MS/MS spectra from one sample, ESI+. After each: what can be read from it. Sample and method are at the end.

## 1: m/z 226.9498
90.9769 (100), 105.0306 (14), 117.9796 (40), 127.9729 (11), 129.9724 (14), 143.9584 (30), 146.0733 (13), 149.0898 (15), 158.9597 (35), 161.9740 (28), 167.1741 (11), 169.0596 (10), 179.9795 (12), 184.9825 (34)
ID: Likely inorganic or metal-containing ion. This scan alone may not settle the call. Estimated probability 0.73. Retention 13.4 min.

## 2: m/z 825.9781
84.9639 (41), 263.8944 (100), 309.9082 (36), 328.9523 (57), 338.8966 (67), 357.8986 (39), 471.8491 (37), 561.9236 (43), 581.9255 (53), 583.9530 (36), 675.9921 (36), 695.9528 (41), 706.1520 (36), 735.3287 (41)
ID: No formula scored well. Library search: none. Retention 15.0 min.

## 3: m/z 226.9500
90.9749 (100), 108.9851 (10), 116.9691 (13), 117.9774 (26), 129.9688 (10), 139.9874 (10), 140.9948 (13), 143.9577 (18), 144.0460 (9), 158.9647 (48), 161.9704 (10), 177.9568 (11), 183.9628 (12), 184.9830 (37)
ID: Likely inorganic or metal-containing ion. Estimated probability 0.80. Retention 13.9 min.

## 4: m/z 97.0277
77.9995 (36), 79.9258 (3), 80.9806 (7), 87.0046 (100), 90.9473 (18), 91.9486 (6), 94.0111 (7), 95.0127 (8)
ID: Ion formula probably C5H5O2+. This scan alone may not settle the call. Much of the strong signal is not assigned to this ion. Retention 15.0 min.

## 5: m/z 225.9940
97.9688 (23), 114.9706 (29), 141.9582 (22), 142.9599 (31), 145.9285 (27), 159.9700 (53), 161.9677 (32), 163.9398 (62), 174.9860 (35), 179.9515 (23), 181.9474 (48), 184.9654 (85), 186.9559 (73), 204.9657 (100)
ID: Likely inorganic or metal-containing ion. This scan alone may not settle the call. Estimated probability 0.78. Retention 14.9 min.

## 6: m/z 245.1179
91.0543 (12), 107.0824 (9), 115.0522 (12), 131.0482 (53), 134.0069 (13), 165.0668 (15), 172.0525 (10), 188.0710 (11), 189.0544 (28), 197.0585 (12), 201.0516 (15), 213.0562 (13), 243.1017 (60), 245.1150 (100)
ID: Likely formula C15H16O3 ([M+H]+, ion C15H17O3+). Retention 15.0 min.

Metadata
Sample origin: Citrus sinensis
Mass spectrometer: maXis 4G
Preparation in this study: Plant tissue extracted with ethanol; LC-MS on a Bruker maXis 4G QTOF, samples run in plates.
Strain: Valencia
Genotype: rootstock: Swingle
Hlb disease rating: 3
Material: Roots
Title: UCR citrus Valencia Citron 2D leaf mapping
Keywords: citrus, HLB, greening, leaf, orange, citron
